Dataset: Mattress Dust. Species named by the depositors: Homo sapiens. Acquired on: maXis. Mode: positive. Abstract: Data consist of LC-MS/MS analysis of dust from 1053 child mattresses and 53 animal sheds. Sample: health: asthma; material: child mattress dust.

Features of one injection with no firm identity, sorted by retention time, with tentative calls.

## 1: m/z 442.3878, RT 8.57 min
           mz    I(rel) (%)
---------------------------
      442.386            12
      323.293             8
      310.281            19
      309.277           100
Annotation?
Tentative formulas, best first: C26H52NO4+ (72% of fragment height). Under C26H52NO4+: fragments: 323.293 C21H39O2+, 309.277 C20H37O2+.

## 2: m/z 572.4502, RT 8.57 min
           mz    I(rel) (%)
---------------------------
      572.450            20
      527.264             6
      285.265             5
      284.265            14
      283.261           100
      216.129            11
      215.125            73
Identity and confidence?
Ion formula probably C32H62NO7+.
Annotated peaks: 215.125 C11H19O4+; 283.261 C18H35O2+; 572.450 C32H62NO7+ (precursor)
Chance of each structure for C32H62NO7 [M]+: CCCCCCCCCCCCCCCC(=O)OCC[N+](C)(CCO)CCOC(=O)CCCCCCCC(=O)O (in silico): 14%; something else: 86%

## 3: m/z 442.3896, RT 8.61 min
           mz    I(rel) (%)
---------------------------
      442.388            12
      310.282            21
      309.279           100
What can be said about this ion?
Ion formula probably C26H52NO4+. A better scan would help confirm this.
Annotated peaks: 309.279 C20H37O2+; 442.388 C26H52NO4+ (precursor)

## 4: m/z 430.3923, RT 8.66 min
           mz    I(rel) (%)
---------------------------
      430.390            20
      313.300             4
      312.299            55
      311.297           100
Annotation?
Tentatively bis(2-hydroxyethyl)-methyl-(2-octadecanoyloxyethyl)azanium, CCCCCCCCCCCCCCCCCC(=O)OCC[N+](C)(CCO)CCO or a related isomer (C25H52NO4, [M]+).
Annotated peaks: 311.297 C20H39O2+; 430.390 C25H52NO4+ (precursor)
Chance of each structure: bis(2-hydroxyethyl)-methyl-(2-octadecanoyloxyethyl)azanium, CCCCCCCCCCCCCCCCCC(=O)OCC[N+](C)(CCO)CCO as [M]+: 62%; 2-(2-prop-2-enoxyethoxy)ethyl octadecanoate, C=CCOCCOCCOC(=O)CCCCCCCCCCCCCCCCC as [M+NH4]+: 4%; 2-[2-[2-(methylamino)ethoxy]ethoxy]ethyl octadecanoate, CCCCCCCCCCCCCCCCCC(=O)OCCOCCOCCNC as [M+H]+: 3%; something else: 31%

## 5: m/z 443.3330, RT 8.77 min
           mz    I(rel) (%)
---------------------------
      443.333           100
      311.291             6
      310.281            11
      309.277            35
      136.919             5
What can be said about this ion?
Ion formula probably C25H45O6+. What was isolated is the M+2 isotope of that ion.

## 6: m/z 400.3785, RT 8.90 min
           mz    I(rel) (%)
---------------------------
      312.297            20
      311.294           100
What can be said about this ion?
Tentatively 2-hydroxyethyl-dimethyl-(2-octadecanoyloxyethyl)azanium, CCCCCCCCCCCCCCCCCC(=O)OCC[N+](C)(C)CCO or a related isomer (C24H50NO3, [M]+).
Annotated peaks: 311.294 C20H39O2+ loss of C4H11NO
Chance of each structure for C24H50NO3 [M]+: 2-hydroxyethyl-dimethyl-(2-octadecanoyloxyethyl)azanium, CCCCCCCCCCCCCCCCCC(=O)OCC[N+](C)(C)CCO: 59%; something else: 41%

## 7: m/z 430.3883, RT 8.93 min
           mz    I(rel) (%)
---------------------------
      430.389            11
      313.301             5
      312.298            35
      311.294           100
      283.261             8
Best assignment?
Tentatively bis(2-hydroxyethyl)-methyl-(2-octadecanoyloxyethyl)azanium, CCCCCCCCCCCCCCCCCC(=O)OCC[N+](C)(CCO)CCO or a related isomer (C25H52NO4, [M]+).
Annotated peaks: 283.261 C18H35O2+; 311.294 C20H39O2+; 430.389 C25H52NO4+ (precursor)
Chance of each structure: bis(2-hydroxyethyl)-methyl-(2-octadecanoyloxyethyl)azanium, CCCCCCCCCCCCCCCCCC(=O)OCC[N+](C)(CCO)CCO as [M]+: 62%; 2-(2-prop-2-enoxyethoxy)ethyl octadecanoate, C=CCOCCOCCOC(=O)CCCCCCCCCCCCCCCCC as [M+NH4]+: 4%; 2-[2-[2-(methylamino)ethoxy]ethoxy]ethyl octadecanoate, CCCCCCCCCCCCCCCCCC(=O)OCCOCCOCCNC as [M+H]+: 3%; something else: 31%

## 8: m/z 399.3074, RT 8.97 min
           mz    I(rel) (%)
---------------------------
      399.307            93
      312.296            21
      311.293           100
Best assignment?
Tentatively 2-[2-[2-(2-tridecan-7-yloxyethoxy)ethoxy]ethoxy]ethanol, CCCCCCC(CCCCCC)OCCOCCOCCOCCO or a related isomer (C21H44O5, [M+Na]+). Likely class: Organooxygen compounds. This ion alone may not settle the call.
Annotated peaks: 311.293 C20H39O2+ loss of CH5NaO3; 399.307 C21H44NaO5+ (precursor)

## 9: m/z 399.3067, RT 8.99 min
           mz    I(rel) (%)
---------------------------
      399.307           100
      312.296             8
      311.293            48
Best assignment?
Tentatively 2-[2-[2-(2-tridecan-7-yloxyethoxy)ethoxy]ethoxy]ethanol, CCCCCCC(CCCCCC)OCCOCCOCCOCCO or a related isomer (C21H44O5, [M+Na]+). Likely class: Organooxygen compounds. This ion alone may not settle the call.
Annotated peaks: 311.293 C20H39O2+ loss of CH5NaO3; 399.307 C21H44NaO5+ (precursor)

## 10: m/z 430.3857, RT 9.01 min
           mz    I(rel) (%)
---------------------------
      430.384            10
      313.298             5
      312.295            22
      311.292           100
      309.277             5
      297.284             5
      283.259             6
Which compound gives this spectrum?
Tentatively bis(2-hydroxyethyl)-methyl-(2-octadecanoyloxyethyl)azanium, CCCCCCCCCCCCCCCCCC(=O)OCC[N+](C)(CCO)CCO or a related isomer (C25H52NO4, [M]+).
Annotated peaks: 311.292 C20H39O2+; 430.384 C25H52NO4+ (precursor)
Chance of each structure: bis(2-hydroxyethyl)-methyl-(2-octadecanoyloxyethyl)azanium, CCCCCCCCCCCCCCCCCC(=O)OCC[N+](C)(CCO)CCO as [M]+: 62%; 2-(2-prop-2-enoxyethoxy)ethyl octadecanoate, C=CCOCCOCCOC(=O)CCCCCCCCCCCCCCCCC as [M+NH4]+: 4%; 2-[2-[2-(methylamino)ethoxy]ethoxy]ethyl octadecanoate, CCCCCCCCCCCCCCCCCC(=O)OCCOCCOCCNC as [M+H]+: 3%; something else: 31%

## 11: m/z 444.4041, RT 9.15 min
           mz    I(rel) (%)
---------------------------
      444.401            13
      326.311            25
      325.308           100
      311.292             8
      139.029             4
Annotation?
Ion formula probably C26H54NO4+.
Annotated peaks: 311.292 C20H39O2+; 325.308 C21H41O2+; 444.401 C26H54NO4+ (precursor)

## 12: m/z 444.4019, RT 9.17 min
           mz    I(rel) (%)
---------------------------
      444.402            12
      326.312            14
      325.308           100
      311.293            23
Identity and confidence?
Ion formula probably C26H54NO4+.
Annotated peaks: 311.293 C20H39O2+; 325.308 C21H41O2+; 444.402 C26H54NO4+ (precursor)

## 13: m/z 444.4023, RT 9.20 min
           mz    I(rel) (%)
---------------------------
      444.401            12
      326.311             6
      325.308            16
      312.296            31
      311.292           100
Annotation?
Ion formula probably C26H54NO4+.
Annotated peaks: 311.292 C20H39O2+; 325.308 C21H41O2+; 444.401 C26H54NO4+ (precursor)
Chance of each structure for C26H54NO4 [M]+: CCCCCCCCCCCCCCCCCC(=O)OCC[N+](C)(C)CCOCCO (in silico): 11%; something else: 89%

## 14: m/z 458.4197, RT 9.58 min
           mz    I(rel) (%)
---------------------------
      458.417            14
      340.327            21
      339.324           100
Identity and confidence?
Tentative formulas, best first: C27H56NO4+ (69% of fragment height).

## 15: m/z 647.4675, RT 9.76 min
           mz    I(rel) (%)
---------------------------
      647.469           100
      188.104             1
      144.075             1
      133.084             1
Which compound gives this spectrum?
Likely formula C33H68O10 ([M+Na]+, ion C33H68NaO10+). Likely class: Organooxygen compounds. This ion alone may not settle the call.
Annotated peaks: 133.084 C6H13O3+; 647.469 C33H68NaO10+ (precursor)

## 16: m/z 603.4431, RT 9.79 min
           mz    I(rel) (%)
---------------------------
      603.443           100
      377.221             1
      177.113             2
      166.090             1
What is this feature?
Ion formula probably C31H64NaO9+. A better scan would help confirm this.

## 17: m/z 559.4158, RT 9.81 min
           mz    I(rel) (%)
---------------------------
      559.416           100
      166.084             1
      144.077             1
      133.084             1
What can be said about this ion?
Ion formula probably C29H60NaO8+. This ion alone may not settle the call.

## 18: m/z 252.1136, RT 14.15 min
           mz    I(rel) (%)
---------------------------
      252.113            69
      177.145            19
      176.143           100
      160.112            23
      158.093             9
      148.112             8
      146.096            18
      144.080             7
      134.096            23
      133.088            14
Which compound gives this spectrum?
Tentative formulas, best first: C14H19ClNO+ (75% of fragment height).

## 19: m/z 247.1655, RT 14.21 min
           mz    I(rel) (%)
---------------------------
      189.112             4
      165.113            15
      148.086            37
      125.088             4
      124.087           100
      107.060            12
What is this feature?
Ion formula probably C12H19N6+.
Annotated peaks: 107.060 C6H7N2+; 124.087 C6H10N3+; 148.086 C8H10N3+ loss of C4H9N3; 165.113 C8H13N4+ loss of C4H6N2; 189.112 C10H13N4+ loss of C2H6N2

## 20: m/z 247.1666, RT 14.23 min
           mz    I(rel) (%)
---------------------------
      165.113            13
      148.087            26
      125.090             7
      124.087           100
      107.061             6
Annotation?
Ion formula probably C12H19N6+.
Annotated peaks: 107.061 C6H7N2+; 124.087 C6H10N3+; 148.087 C8H10N3+ loss of C4H9N3; 165.113 C8H13N4+ loss of C4H6N2
